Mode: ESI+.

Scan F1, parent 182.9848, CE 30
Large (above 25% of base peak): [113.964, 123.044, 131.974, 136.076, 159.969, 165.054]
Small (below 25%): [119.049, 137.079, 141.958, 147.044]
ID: Reads as iron adduct ion (FeC5H7N2O2+). Eluted at 139 s.

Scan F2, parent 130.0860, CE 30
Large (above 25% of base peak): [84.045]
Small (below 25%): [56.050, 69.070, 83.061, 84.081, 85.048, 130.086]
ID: [M+H]+ of C6H11NO2; best candidate, uncertain: Pipecolic acid, O=C(O)C1CCCCN1. Likely class: Carboxylic acids and derivatives. The spectrum may be mixed. Eluted at 139 s.
Possible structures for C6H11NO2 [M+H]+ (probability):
  Pipecolic acid, O=C(O)C1CCCCN1, p=0.65
  something else, p=0.35
Annotated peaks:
  130.086 = C6H12NO2+ (precursor)
  84.081 = C5H10N+ (CH2O2 lost)
  84.045 = C4H6NO+ (C2H6O lost)

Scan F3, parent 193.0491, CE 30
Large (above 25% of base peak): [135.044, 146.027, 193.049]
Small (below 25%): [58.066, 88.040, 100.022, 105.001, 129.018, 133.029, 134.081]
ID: The ion is C10H9O4+. This scan alone may not settle the call. Eluted at 139 s.

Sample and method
Sample origin: Mus musculus
Acquired on: Thermo Q Exactive Orbitrap
Method: positive mode
Material: kidney
Strain: C57BL/6
Time: day 21 after surgery
Treatment: unilateral ischemia-reperfusion (UIR)
Sample metadata: fg-4592(10 mg/kg): 10
Title: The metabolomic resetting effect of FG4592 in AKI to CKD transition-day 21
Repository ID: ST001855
